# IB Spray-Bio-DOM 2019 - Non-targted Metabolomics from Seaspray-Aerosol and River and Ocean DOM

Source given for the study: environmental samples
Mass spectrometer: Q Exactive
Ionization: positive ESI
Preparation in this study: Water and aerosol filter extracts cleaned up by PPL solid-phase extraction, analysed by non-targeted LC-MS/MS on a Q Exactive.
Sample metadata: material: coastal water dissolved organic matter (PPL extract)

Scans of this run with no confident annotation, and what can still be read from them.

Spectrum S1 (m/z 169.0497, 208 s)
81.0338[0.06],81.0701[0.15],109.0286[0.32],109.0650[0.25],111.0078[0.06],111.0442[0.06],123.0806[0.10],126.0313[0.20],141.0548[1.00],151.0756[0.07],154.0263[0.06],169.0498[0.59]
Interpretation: Tentatively 2,6-Dimethoxyquinone, COC1=CC(=O)C=C(OC)C1=O (C8H8O4, [M+H]+).
Peak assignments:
  81.0338 C5H5O+ (loss of C3H4O3)
  81.0701 C6H9+ (loss of C2O4)
  109.0286 C6H5O2+ (loss of C2H4O2)
  111.0078 C5H3O3+ (loss of C3H6O)
  111.0442 C6H7O2+ (loss of C2H2O2)
  126.0313 C6H6O3+•
  141.0548 C7H9O3+ (loss of CO)
  169.0498 C8H9O4+ precursor
Candidates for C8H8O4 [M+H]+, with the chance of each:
  2,6-Dimethoxyquinone, COC1=CC(=O)C=C(OC)C1=O (0.66)
  2,5-Dimethoxy-1,4-benzoquinone, COC1=CC(=O)C(OC)=CC1=O (0.08)
  4,5-dimethoxycyclohexa-3,5-diene-1,2-dione, COC1=CC(=O)C(=O)C=C1OC (0.07)
  3,5-dimethoxycyclohexa-3,5-diene-1,2-dione, COC1=CC(=O)C(=O)C(OC)=C1 (0.03)
  none of these (0.16)

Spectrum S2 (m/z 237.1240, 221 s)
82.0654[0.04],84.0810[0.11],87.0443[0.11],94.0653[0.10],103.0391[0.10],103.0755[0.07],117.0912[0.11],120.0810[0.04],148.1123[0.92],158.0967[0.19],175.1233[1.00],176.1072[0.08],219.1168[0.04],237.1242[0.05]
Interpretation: Composition C12H17N2O3+; not identified further.
Peak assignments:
  82.0654 C5H8N+
  84.0810 C5H10N+
  87.0443 C4H7O2+
  94.0653 C6H8N+
  103.0391 C4H7O3+
  103.0755 C5H11O2+
  117.0912 C6H13O2+
  120.0810 C8H10N+
  148.1123 C10H14N+ (loss of C2H3NO3)
  158.0967 C11H12N+ (loss of CH5NO3)
  175.1233 C11H15N2+ (loss of CH2O3)
  176.1072 C11H14NO+ (loss of CH3NO2)
  237.1242 C12H17N2O3+ precursor
Candidates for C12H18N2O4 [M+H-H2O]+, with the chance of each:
  pyrraline, NC(CCCCn1c(C=O)ccc1CO)C(=O)O (0.25)
  none of these (0.75)

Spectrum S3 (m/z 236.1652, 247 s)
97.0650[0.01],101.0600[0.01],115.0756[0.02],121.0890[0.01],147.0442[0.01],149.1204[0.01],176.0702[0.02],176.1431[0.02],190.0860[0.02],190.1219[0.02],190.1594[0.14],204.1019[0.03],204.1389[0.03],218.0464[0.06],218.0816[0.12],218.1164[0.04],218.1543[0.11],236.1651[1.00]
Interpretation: Ion C14H22NO2+, likely [M+H]+ of C14H21NO2; structure open.
Peak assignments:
  97.0650 C6H9O+
  101.0600 C5H9O2+
  115.0756 C6H11O2+
  121.0890 C8H11N+•
  149.1204 C10H15N+•
  176.1431 C12H18N+ (loss of C2H4O2)
  190.1594 C13H20N+ (loss of CH2O2)
  204.1389 C13H18NO+ (loss of CH4O)
  218.1543 C14H20NO+ (loss of H2O)
  236.1651 C14H22NO2+ precursor

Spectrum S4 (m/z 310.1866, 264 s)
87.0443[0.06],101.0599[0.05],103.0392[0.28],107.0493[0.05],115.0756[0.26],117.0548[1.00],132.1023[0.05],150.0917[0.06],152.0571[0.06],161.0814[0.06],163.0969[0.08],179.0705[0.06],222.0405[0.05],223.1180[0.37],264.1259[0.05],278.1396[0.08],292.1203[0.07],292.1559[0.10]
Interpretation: Tentative composition C13H28NO7+.
Peak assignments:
  87.0443 C4H7O2+
  101.0599 C5H9O2+
  103.0392 C4H7O3+
  107.0493 C7H7O+
  115.0756 C6H11O2+
  117.0548 C5H9O3+
  132.1023 C6H14NO2+
  150.0917 C9H12NO+
  161.0814 C7H13O4+
  163.0969 C7H15O4+
  179.0705 C10H11O3+
  223.1180 C9H19O6+ (loss of C4H9NO)

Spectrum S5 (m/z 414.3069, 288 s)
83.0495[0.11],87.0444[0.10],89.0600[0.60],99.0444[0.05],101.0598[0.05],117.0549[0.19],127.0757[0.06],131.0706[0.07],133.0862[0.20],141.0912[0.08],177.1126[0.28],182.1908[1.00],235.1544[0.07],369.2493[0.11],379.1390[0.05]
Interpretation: Tentative composition C19H44NO8+. The call may need more than this one scan.
Peak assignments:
  83.0495 C5H7O+
  87.0444 C4H7O2+
  89.0600 C4H9O2+
  99.0444 C5H7O2+
  101.0598 C5H9O2+
  117.0549 C5H9O3+
  127.0757 C7H11O2+
  131.0706 C6H11O3+
  141.0912 C8H13O2+
  177.1126 C8H17O4+
  182.1908 C12H24N+
  369.2493 C17H37O8+ (loss of C2H7N)

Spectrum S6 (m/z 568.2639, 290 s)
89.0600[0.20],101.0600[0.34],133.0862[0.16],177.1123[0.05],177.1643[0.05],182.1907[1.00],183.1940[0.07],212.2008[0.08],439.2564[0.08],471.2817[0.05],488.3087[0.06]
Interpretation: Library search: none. Formula candidates: C28H39N3NaO8+ 0.13; C21H46NO14S+ 0.10. Fragments with one fitting formula: 101.0600 C5H9O2+, 89.0600 C4H9O2+.

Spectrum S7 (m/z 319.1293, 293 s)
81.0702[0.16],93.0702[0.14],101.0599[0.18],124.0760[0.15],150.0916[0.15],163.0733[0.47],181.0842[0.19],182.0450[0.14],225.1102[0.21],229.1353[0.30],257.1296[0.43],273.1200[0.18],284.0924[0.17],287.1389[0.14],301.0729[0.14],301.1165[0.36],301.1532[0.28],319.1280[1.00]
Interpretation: Tentative composition C16H19N2O5+.
Peak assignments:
  81.0702 C6H9+
  93.0702 C7H9+
  101.0599 C5H9O2+
  124.0760 C7H10NO+
  150.0916 C9H12NO+
  182.0450 C8H8NO4+
  257.1296 C15H17N2O2+ (loss of CH2O3)
  284.0924 C16H14NO4+ (loss of H2O + NH3)
  319.1280 C16H19N2O5+ precursor

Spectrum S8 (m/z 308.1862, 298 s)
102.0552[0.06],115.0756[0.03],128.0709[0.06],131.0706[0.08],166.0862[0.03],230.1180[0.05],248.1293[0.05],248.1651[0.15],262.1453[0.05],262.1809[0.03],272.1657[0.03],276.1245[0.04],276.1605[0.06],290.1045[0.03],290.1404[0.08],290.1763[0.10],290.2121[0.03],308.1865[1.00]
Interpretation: Tentative composition C17H26NO4+. This scan alone may not settle the call.
Peak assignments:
  102.0552 C4H8NO2+
  115.0756 C6H11O2+
  128.0709 C6H10NO2+
  131.0706 C6H11O3+
  166.0862 C9H12NO2+
  230.1180 C14H16NO2+ (loss of C3H10O2)
  248.1293 C14H18NO3+ (loss of C3H8O)
  248.1651 C15H22NO2+ (loss of C2H4O2)
  262.1809 C16H24NO2+ (loss of CH2O2)
  272.1657 C17H22NO2+ (loss of 2 H2O)
  276.1605 C16H22NO3+ (loss of CH4O)
  290.1763 C17H24NO3+ (loss of H2O)
  308.1865 C17H26NO4+ precursor

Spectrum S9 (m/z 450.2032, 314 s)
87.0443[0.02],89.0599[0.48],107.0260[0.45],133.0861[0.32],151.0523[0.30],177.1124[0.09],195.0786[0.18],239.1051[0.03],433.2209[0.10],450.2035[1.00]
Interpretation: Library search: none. Formula: undetermined. Fragments with one fitting formula: 89.0599 C4H9O2+.

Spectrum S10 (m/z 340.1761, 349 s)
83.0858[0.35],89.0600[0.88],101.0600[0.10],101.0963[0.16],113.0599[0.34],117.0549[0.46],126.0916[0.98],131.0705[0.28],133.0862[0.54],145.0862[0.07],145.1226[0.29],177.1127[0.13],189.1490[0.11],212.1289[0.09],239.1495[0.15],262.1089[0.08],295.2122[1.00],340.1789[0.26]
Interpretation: Tentative composition C17H26NO6+.
Peak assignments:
  83.0858 C6H11+
  89.0600 C4H9O2+
  101.0600 C5H9O2+
  101.0963 C6H13O+
  113.0599 C6H9O2+
  117.0549 C5H9O3+
  131.0705 C6H11O3+
  145.0862 C7H13O3+
  145.1226 C8H17O2+
  177.1127 C8H17O4+
  189.1490 C10H21O3+
  212.1289 C11H18NO3+
  340.1789 C17H26NO6+ precursor

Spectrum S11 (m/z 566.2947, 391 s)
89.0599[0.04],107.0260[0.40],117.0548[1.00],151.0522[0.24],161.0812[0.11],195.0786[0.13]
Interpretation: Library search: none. Formula candidates: C22H49NO13P+ 0.08. Fragments with one fitting formula: 161.0812 C7H13O4+, 117.0548 C5H9O3+.

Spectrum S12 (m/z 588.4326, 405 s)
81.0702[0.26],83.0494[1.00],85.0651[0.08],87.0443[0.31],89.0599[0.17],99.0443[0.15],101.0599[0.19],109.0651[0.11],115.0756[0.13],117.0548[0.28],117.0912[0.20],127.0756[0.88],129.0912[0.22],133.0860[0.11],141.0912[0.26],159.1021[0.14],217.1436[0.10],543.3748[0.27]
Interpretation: Tentative composition C28H62NO11+. The call may need more than this one scan.
Peak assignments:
  81.0702 C6H9+
  83.0494 C5H7O+
  85.0651 C5H9O+
  87.0443 C4H7O2+
  89.0599 C4H9O2+
  99.0443 C5H7O2+
  101.0599 C5H9O2+
  109.0651 C7H9O+
  115.0756 C6H11O2+
  117.0548 C5H9O3+
  117.0912 C6H13O2+
  127.0756 C7H11O2+
  129.0912 C7H13O2+
  141.0912 C8H13O2+
  159.1021 C8H15O3+
  217.1436 C11H21O4+
  543.3748 C26H55O11+ (loss of C2H7N)

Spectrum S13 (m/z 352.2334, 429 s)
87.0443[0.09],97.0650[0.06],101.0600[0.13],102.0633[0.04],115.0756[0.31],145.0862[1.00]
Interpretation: Ion C16H34NO7+, likely [M+NH4]+ of C16H30O7; structure open.
Peak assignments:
  87.0443 C4H7O2+
  97.0650 C6H9O+
  101.0600 C5H9O2+
  115.0756 C6H11O2+
  145.0862 C7H13O3+

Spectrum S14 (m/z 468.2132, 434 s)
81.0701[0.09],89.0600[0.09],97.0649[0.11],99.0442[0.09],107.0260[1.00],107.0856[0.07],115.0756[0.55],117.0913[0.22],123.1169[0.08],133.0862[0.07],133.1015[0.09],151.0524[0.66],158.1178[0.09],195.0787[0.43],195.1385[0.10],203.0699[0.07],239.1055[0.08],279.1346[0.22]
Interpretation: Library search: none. Formula: undetermined. Fragments with one fitting formula: 158.1178 C8H16NO2+, 123.1169 C9H15+, 117.0913 C6H13O2+, 115.0756 C6H11O2+, 107.0856 C8H11+, 99.0442 C5H7O2+, 97.0649 C6H9O+, 89.0600 C4H9O2+, 81.0701 C6H9+.

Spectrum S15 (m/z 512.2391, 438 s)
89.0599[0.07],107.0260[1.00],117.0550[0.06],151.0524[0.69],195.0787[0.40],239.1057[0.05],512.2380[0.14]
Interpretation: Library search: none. Formula: undetermined. Fragments with one fitting formula: 117.0550 C5H9O3+, 89.0599 C4H9O2+.

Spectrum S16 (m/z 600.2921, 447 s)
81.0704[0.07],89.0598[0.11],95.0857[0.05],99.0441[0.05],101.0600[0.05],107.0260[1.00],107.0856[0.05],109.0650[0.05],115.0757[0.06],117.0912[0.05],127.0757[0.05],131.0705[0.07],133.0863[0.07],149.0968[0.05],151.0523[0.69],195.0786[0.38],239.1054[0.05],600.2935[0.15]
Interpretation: Tentative composition C31H42N3O9+. The call may need more than this one scan. Some main peaks are unassigned, so the spectrum may be mixed.

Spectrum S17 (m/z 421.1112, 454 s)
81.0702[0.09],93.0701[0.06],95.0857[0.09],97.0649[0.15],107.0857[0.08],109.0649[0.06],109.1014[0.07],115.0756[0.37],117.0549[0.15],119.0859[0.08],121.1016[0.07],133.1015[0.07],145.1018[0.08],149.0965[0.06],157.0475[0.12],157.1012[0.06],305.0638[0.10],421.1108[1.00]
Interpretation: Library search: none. Formula candidates: C18H22NaO10+ 0.44; C24H21O5S+ 0.33. Fragments with one fitting formula: 157.1012 C12H13+, 149.0965 C10H13O+, 145.1018 C11H13+, 121.1016 C9H13+, 119.0859 C9H11+, 117.0549 C5H9O3+, 115.0756 C6H11O2+, 109.1014 C8H13+, 109.0649 C7H9O+, 107.0857 C8H11+, 97.0649 C6H9O+, 95.0857 C7H11+, 93.0701 C7H9+, 81.0702 C6H9+.

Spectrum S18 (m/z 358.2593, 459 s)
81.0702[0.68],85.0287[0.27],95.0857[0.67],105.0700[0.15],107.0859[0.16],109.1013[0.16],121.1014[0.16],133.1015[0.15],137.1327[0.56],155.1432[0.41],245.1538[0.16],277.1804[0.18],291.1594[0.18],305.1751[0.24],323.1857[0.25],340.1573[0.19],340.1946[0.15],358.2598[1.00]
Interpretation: Tentative composition C19H36NO5+.
Peak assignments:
  81.0702 C6H9+
  85.0287 C4H5O2+
  95.0857 C7H11+
  105.0700 C8H9+
  107.0859 C8H11+
  109.1013 C8H13+
  121.1014 C9H13+
  137.1327 C10H17+
  155.1432 C10H19O+
  245.1538 C16H21O2+
  277.1804 C17H25O3+ (loss of C2H11NO2)
  358.2598 C19H36NO5+ precursor

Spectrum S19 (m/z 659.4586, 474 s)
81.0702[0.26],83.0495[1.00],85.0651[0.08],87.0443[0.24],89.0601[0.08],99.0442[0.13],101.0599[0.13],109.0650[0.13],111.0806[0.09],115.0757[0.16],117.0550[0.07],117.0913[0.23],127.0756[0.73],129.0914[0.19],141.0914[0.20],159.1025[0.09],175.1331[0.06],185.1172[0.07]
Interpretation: Tentative composition C32H67O13+.
Peak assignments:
  81.0702 C6H9+
  83.0495 C5H7O+
  85.0651 C5H9O+
  87.0443 C4H7O2+
  89.0601 C4H9O2+
  99.0442 C5H7O2+
  101.0599 C5H9O2+
  109.0650 C7H9O+
  111.0806 C7H11O+
  115.0757 C6H11O2+
  117.0550 C5H9O3+
  117.0913 C6H13O2+
  127.0756 C7H11O2+
  129.0914 C7H13O2+
  141.0914 C8H13O2+
  159.1025 C8H15O3+
  175.1331 C9H19O3+
  185.1172 C10H17O3+

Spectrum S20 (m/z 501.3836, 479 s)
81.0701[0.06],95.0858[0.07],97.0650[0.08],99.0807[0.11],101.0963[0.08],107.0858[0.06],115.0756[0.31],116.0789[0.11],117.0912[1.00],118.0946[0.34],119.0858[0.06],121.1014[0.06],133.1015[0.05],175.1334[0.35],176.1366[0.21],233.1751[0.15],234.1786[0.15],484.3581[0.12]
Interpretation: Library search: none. Formula: undetermined. Mass differences fit NH3 to 484.3581. Fragments with one fitting formula: 121.1014 C9H13+, 119.0858 C9H11+, 117.0912 C6H13O2+, 115.0756 C6H11O2+, 107.0858 C8H11+, 101.0963 C6H13O+, 99.0807 C6H11O+, 97.0650 C6H9O+, 95.0858 C7H11+, 81.0701 C6H9+.

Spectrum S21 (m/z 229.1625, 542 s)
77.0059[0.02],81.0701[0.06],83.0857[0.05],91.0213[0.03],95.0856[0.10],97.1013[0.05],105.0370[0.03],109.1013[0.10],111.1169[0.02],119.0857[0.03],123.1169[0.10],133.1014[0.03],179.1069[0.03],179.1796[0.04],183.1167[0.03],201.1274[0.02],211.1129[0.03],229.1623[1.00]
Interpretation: Ion C13H25OS+, likely [M+H]+ of C13H24OS; structure open.
Peak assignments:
  77.0059 C2H5OS+
  81.0701 C6H9+
  83.0857 C6H11+
  91.0213 C3H7OS+
  95.0856 C7H11+
  97.1013 C7H13+
  105.0370 C4H9OS+
  109.1013 C8H13+
  111.1169 C8H15+
  119.0857 C9H11+
  123.1169 C9H15+
  179.1796 C13H23+ (loss of H2OS)
  229.1623 C13H25OS+ precursor

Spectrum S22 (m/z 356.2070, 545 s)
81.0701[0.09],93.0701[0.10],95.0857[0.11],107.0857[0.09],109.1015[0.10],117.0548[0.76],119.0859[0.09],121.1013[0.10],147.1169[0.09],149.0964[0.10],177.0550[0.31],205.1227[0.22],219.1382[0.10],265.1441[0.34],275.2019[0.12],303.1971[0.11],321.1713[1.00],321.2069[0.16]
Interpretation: Ion C18H30NO6+, likely [M+NH4]+ of C18H26O6; structure open.
Peak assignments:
  81.0701 C6H9+
  93.0701 C7H9+
  95.0857 C7H11+
  107.0857 C8H11+
  109.1015 C8H13+
  117.0548 C5H9O3+
  119.0859 C9H11+
  121.1013 C9H13+
  147.1169 C11H15+
  149.0964 C10H13O+
  177.0550 C10H9O3+
  205.1227 C13H17O2+
  219.1382 C14H19O2+
  265.1441 C15H21O4+ (loss of C3H9NO2)

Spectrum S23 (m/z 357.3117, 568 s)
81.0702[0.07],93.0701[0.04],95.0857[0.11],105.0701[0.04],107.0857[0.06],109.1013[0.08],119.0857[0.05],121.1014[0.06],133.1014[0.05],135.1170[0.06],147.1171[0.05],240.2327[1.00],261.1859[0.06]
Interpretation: Tentative composition C20H41N2O3+. This ion alone may not settle the call.
Peak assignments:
  81.0702 C6H9+
  93.0701 C7H9+
  95.0857 C7H11+
  105.0701 C8H9+
  107.0857 C8H11+
  109.1013 C8H13+
  119.0857 C9H11+
  121.1014 C9H13+
  135.1170 C10H15+
  147.1171 C11H15+
  240.2327 C15H30NO+

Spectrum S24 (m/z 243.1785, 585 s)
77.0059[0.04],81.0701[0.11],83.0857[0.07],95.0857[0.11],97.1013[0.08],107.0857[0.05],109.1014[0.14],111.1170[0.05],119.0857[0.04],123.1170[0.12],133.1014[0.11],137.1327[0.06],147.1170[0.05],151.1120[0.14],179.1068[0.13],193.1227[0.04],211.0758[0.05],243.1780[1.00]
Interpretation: Ion C14H27OS+, likely [M+H]+ of C14H26OS; structure open. This scan alone may not settle the call.
Peak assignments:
  77.0059 C2H5OS+
  81.0701 C6H9+
  83.0857 C6H11+
  95.0857 C7H11+
  97.1013 C7H13+
  107.0857 C8H11+
  109.1014 C8H13+
  111.1170 C8H15+
  119.0857 C9H11+
  123.1170 C9H15+
  137.1327 C10H17+
  147.1170 C11H15+ (loss of C3H12OS)
  151.1120 C10H15O+ (loss of C4H12S)
  243.1780 C14H27OS+ precursor

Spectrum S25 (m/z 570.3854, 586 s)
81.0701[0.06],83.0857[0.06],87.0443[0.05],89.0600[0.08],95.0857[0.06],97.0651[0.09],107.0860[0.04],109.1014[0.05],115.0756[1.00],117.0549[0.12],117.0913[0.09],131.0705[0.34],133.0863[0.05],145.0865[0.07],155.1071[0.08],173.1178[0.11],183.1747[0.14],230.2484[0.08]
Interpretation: Ion C27H56NO11+, likely [M+NH4]+ of C27H52O11; structure open.
Peak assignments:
  81.0701 C6H9+
  83.0857 C6H11+
  87.0443 C4H7O2+
  89.0600 C4H9O2+
  95.0857 C7H11+
  97.0651 C6H9O+
  107.0860 C8H11+
  109.1014 C8H13+
  115.0756 C6H11O2+
  117.0549 C5H9O3+
  117.0913 C6H13O2+
  131.0705 C6H11O3+
  145.0865 C7H13O3+
  155.1071 C9H15O2+
  173.1178 C9H17O3+
  183.1747 C12H23O+
  230.2484 C14H32NO+
